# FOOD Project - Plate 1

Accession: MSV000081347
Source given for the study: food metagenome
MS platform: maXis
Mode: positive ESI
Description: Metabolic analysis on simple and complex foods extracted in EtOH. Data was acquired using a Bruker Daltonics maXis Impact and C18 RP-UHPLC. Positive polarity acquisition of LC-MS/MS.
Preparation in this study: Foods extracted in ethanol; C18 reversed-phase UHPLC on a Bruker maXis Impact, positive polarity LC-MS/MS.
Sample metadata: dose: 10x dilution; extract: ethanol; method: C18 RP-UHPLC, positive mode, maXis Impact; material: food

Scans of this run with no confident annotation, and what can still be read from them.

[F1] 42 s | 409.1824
    86.0968=22% <C5H12N+>
    127.0380=9% <C6H7O3+>
    164.1077=45% <C10H14NO+>
    168.1005=9%
    170.1188=9%
    188.0564=7%
    194.1189=11%
    196.1336=18% <C11H18NO2+>
    199.0580=14%
    207.1126=11% <C11H15N2O2+>
    212.0555=8% <C9H10NO5+ (C7H19NO5 lost)>
    212.1279=35% <C11H18NO3+ (C5H11NO7 lost)>
    230.1384=100% <C11H20NO4+ (C5H9NO6 lost)>
    231.0828=35% <C5H15N2O8+ (C11H14O2 lost)>
    231.1453=8%
    247.1323=12% <C15H19O3+ (CH10N2O7 lost)>
    325.1382=74% <C15H21N2O6+ (CH8O4 lost)>
    326.1471=13% <C15H22N2O6+•>
    355.1483=8%
    373.1607=27% <C16H25N2O8+ (2 H2O lost)>
    391.1750=9%
    407.1165=9%
-> Ion C16H29N2O10+, likely [M+H]+ of C16H28N2O10; structure open. Likely class: Carboxylic acids and derivatives. Confidence 0.78.
Structure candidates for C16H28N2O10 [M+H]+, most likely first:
- N-(1-deoxyfructos-1-yl)-isoleucyl-aspartate, CCC(C)C(NCC1(O)OCC(O)C(O)C1O)C(=O)NC(CC(=O)O)C(=O)O: 0.39
- CCC(C)C(NCC(=O)C(O)C(O)C(O)CO)C(=O)NC(CC(=O)O)C(=O)O (in silico): 0.03
- CCC(C)C(NC1(CO)OCC(O)C(O)C1O)C(=O)NC(CC(=O)O)C(=O)O: 0.03
- CC(C)CC(NCC(=O)C(O)C(O)C(O)CO)C(=O)NC(CC(=O)O)C(=O)O (in silico): 0.03
- other: 0.52

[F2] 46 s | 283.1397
    70.0651=23% <C4H8N+>
    94.0652=10% <C6H8N+ (C6H11N3O4 lost)>
    106.0661=9%
    108.0440=14% <C6H6NO+ (C6H13N3O3 lost)>
    110.0598=14% <C6H8NO+ (C6H11N3O3 lost)>
    112.0861=9% <C5H10N3+ (C7H9NO4 lost)>
    119.0718=18%
    120.0456=11%
    120.0808=24% <C8H10N+ (C4H9N3O4 lost)>
    132.0812=36% <C9H10N+ (C3H9N3O4 lost)>
    134.0967=100% <C9H12N+ (C3H7N3O4 lost)>
    135.0988=10%
    136.0619=48%
    160.0766=10%
    162.0912=68% <C10H12NO+ (C2H7N3O3 lost)>
    177.1058=8%
    178.0869=33% <C10H12NO2+ (C2H7N3O2 lost)>
    204.1125=10% <C11H14N3O+ (CH5NO3 lost)>
    206.0871=21%
    264.1207=9%
    265.1318=13%
    283.1414=12% <C12H19N4O4+ precursor>
-> Ion C12H19N4O4+, likely [M+H]+ of C12H18N4O4; structure open. Confidence 0.90.

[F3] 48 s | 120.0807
    77.0392=43% <C6H5+ (C2H5N lost)>
    80.0517=9%
    91.0544=51% <C7H7+ (CH3N lost)>
    92.0587=6%
    93.0697=7% <C7H9+ (HCN lost)>
    95.0490=32%
    96.0469=5%
    103.0536=86% <C8H7+ (NH3 lost)>
    104.0574=11%
    105.0450=100%
    118.0627=12%
    120.0805=26% <C8H10N+ precursor>
-> Ion formula C8H10N+; adduct and structure open. Possibly formed in the source. Confidence 1.00.

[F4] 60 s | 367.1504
    85.0285=8% <C4H5O2+>
    122.0583=21%
    132.0808=9% <C9H10N+>
    132.1034=12%
    133.1064=6%
    144.0811=14% <C10H10N+>
    146.0600=17% <C9H8NO+>
    154.0860=17% <C8H12NO2+>
    170.0786=14%
    172.0769=6%
    174.0865=8%
    188.0700=100% <C11H10NO2+ (C6H13NO5 lost)>
    189.0774=9%
    203.1403=13%
    205.1017=8% <C16H13+ (CH10N2O7 lost)>
    212.1273=8% <C11H18NO3+ (C6H5NO4 lost)>
    230.0810=51% <C13H12NO3+ (C4H11NO4 lost)>
    235.1440=6% <C13H19N2O2+ (C4H4O5 lost)>
    281.1526=40%
    311.1622=13%
    329.1735=12%
    350.1238=10% <C17H20NO7+ (NH3 lost)>
-> Ion C17H23N2O7+, likely [M+H]+ of C17H22N2O7; structure open. Confidence 0.77.

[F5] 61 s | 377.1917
    116.0700=14% <C5H10NO2+>
    144.1027=6% <C7H14NO2+>
    150.0922=12% <C9H12NO+>
    156.1016=4% <C8H14NO2+>
    180.1035=6%
    194.0801=4%
    198.1127=15% <C10H16NO3+ (C6H13NO5 lost)>
    199.1176=5%
    215.1420=8% <C15H19O+ (CH10N2O7 lost)>
    216.1238=100% <C10H18NO4+ (C6H11NO4 lost)>
    217.1275=8%
    234.1364=5%
    234.9871=4%
    293.1513=22%
    295.1679=16%
    297.1462=4%
    325.1798=4%
    341.1703=26% <C16H25N2O6+ (2 H2O lost)>
    342.1710=5%
    343.1804=5%
    359.1786=5%
    375.1285=5%
-> Ion C16H29N2O8+, likely [M+H]+ of C16H28N2O8; structure open. Likely class: Carboxylic acids and derivatives. A better scan would help confirm this. Confidence 0.83.

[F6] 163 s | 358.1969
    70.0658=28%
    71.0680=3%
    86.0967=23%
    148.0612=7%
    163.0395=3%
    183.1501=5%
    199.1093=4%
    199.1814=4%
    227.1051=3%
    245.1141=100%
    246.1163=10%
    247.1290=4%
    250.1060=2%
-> Ion formula C16H28N3O6+; adduct and structure open.

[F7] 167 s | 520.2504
    164.1073=12% <C10H14NO+>
    194.1178=9% <C11H16NO2+>
    196.1334=6% <C11H18NO2+>
    212.1280=19% <C11H18NO3+>
    230.1392=100% <C11H20NO4+>
    231.1429=13%
    245.1138=29% <C10H17N2O5+>
    246.1145=5%
    248.1497=19% <C11H22NO5+>
    261.1610=9%
    299.1237=6% <C13H19N2O6+>
    309.1805=11% <C16H25N2O4+>
    358.1978=8% <C16H28N3O6+ (C6H10O5 lost)>
    371.1473=6%
    436.2076=41% <C21H30N3O7+ (CH8O4 lost)>
    437.2118=12%
    438.2199=5%
    466.2165=13% <C22H32N3O8+ (3 H2O lost)>
    467.2197=5%
    484.2296=38% <C22H34N3O9+ (2 H2O lost)>
    485.2336=11%
    502.2390=9% <C22H36N3O10+ (H2O lost)>
-> Ion C22H38N3O11+, likely [M+H]+ of C22H37N3O11; structure open. Confidence 0.77.

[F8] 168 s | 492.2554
    164.1045=11%
    194.1157=16%
    196.1339=9% <C11H18NO2+>
    200.0865=7%
    212.1280=33% <C11H18NO3+>
    213.1287=9%
    217.1193=21%
    229.1547=19% <C11H21N2O3+>
    230.1388=100% <C11H20NO4+>
    231.1440=13%
    248.1469=21%
    261.1595=8% <C15H21N2O2+>
    271.1279=8% <C12H19N2O5+>
    293.1477=9%
    309.1790=19%
    313.1783=8%
    343.1486=9% <C15H23N2O7+ (C6H15NO3 lost)>
    408.2151=36%
    409.2130=9%
    438.2253=10%
    456.2320=28% <C21H34N3O8+ (2 H2O lost)>
    457.2374=10%
-> Best ion formula, uncertain: C21H38N3O10+. Confidence 0.63.

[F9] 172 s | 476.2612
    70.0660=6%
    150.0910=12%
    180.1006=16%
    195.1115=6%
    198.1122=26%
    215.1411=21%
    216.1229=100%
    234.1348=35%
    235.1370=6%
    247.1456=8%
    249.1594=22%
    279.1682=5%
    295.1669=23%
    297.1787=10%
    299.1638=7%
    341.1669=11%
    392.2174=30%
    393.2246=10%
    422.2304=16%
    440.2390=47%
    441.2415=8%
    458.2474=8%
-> Precursor loses 2 H2O to 440.2390. Small ions: 150.0910 C9H12NO+.

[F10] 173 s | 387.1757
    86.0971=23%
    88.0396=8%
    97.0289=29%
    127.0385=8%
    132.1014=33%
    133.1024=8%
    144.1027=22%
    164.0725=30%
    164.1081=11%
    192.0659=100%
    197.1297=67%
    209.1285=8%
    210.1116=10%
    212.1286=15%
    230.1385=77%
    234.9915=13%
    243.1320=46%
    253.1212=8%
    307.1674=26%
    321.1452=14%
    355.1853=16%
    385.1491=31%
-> Small ions: 132.1014 C6H14NO2+, 127.0385 C6H7O3+, 97.0289 C5H5O2+, 88.0396 C3H6NO2+.

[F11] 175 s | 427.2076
    120.0809=57% <C8H10N+>
    144.0799=8% <C10H10N+>
    158.0974=10%
    162.0936=11%
    196.0984=15% <C13H12N2+•>
    198.0903=45% <C13H12NO+>
    202.0861=16% <C12H12NO2+>
    228.1017=9% <C14H14NO2+ (C6H17NO6 lost)>
    230.1180=21% <C14H16NO2+ (C6H15NO6 lost)>
    246.1115=29% <C14H16NO3+ (C6H15NO5 lost)>
    264.1244=100%
    265.1322=19%
    265.1523=20%
    266.1520=9%
    297.1615=21%
    314.0848=11%
    343.1656=87% <C19H23N2O4+ (CH8O4 lost)>
    344.1686=20%
    355.1714=8%
    373.1766=13% <C20H25N2O5+ (3 H2O lost)>
    391.1891=46%
    409.1967=9% <C20H29N2O7+ (H2O lost)>
-> Ion C20H31N2O8+, likely [M+H]+ of C20H30N2O8; structure open. Likely class: Carboxylic acids and derivatives. Confidence 0.95.
Structure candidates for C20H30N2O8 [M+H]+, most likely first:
- CC(C)C(NC(=O)C(Cc1ccccc1)NCC(=O)C(O)C(O)C(O)CO)C(=O)O (in silico): 0.13
- other: 0.87

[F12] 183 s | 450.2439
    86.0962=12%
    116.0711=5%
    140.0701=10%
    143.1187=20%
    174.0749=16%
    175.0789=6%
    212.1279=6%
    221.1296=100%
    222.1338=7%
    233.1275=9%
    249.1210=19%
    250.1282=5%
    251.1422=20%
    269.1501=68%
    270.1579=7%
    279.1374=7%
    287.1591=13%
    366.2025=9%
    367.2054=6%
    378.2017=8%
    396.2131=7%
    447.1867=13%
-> Small ions: 140.0701 C7H10NO2+, 116.0711 C5H10NO2+, 86.0962 C5H12N+.

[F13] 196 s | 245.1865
    79.0543=28% <C6H7+ (C6H18N2O3 lost)>
    84.0445=8% <C4H6NO+ (C8H19NO2 lost)>
    86.0962=87% <C5H12N+ (C7H13NO3 lost)>
    87.0991=6%
    95.0470=8%
    96.0442=40% <C5H6NO+ (C7H19NO2 lost)>
    98.9754=9%
    103.0539=100% <C8H7+ (C4H18N2O3 lost)>
    104.0589=11%
    105.0442=7% <C6H5N2+ (C6H20O3 lost)>
    105.0692=5% <C8H9+ (C4H16N2O3 lost)>
    107.0487=31% <C7H7O+ (C5H18N2O2 lost)>
    108.0512=5%
    131.0486=18% <C9H7O+ (C3H18N2O2 lost)>
    177.0061=5%
    219.0190=5%
    237.0286=4%
    243.1108=7%
-> [M+H]+ of C12H24N2O3; a weak lead is H-Ile-Leu-OH, CCC(C)C(N)C(=O)NC(CC(C)C)C(=O)O or something close to it. A better scan would help confirm this. Confidence 0.67.
Structure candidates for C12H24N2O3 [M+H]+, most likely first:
- Leucylleucine, CC(C)CC(N)C(=O)NC(CC(C)C)C(=O)O: 0.30
- H-Leu-Ile-OH, CCC(C)C(NC(=O)C(N)CC(C)C)C(=O)O: 0.06
- H-Ile-Leu-OH, CCC(C)C(N)C(=O)NC(CC(C)C)C(=O)O: 0.04
- Isoleucylisoleucine, CCC(C)C(N)C(=O)NC(C(=O)O)C(C)CC: 0.03
- other: 0.57

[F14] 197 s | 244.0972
    79.0544=29% <C6H7+ (C8H7NO3 lost)>
    80.0598=2%
    86.0960=6%
    95.0489=6% <C6H7O+ (C8H7NO2 lost)>
    96.0442=48% <C5H6NO+ (C9H8O2 lost)>
    97.0491=2%
    103.0542=100% <C8H7+ (C6H7NO3 lost)>
    104.0558=5%
    105.0445=14%
    105.0712=4%
    107.0491=51% <C7H7O+ (C7H7NO2 lost)>
    108.0465=3%
    121.0642=4% <C8H9O+ (C6H5NO2 lost)>
    131.0482=29% <C9H7O+ (C5H7NO2 lost)>
    132.0545=3%
    149.0605=5% <C9H9O2+ (C5H5NO lost)>
    157.0904=3%
    168.0793=3%
    182.0983=4%
    244.0985=12% <C14H14NO3+ precursor>
-> Ion C14H14NO3+, likely [M+H]+ of C14H13NO3; structure open. Confidence 0.73.
Structure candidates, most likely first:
- 3-phenyl-2-pyridin-2-yloxypropanoic acid, O=C(O)C(Cc1ccccc1)Oc1ccccn1 as [M+H]+: 0.15
- 2-(2-formylpyrrol-1-yl)-3-phenylpropanoic acid, O=Cc1cccn1C(Cc1ccccc1)C(=O)O as [M+H]+: 0.06
- 2-(3-hydroxypyridin-1-ium-1-yl)-3-phenylpropanoate, O=C(O)C(Cc1ccccc1)[n+]1cccc(O)c1 as [M]+: 0.04
- 3-(4-oxo-1-pyridinyl)-2-phenylpropanoic acid, O=C(O)C(Cn1ccc(=O)cc1)c1ccccc1 as [M+H]+: 0.04
- other: 0.71

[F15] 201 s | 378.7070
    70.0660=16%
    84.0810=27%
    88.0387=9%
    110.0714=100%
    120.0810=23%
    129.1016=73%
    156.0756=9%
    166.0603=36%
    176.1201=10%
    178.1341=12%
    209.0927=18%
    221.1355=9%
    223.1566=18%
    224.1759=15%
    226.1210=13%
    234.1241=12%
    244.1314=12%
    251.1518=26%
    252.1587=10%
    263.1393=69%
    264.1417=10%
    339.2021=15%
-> Small ions: 166.0603 C7H8N3O2+, 120.0810 C8H10N+, 110.0714 C5H8N3+, 88.0387 C3H6NO2+, 84.0810 C5H10N+.
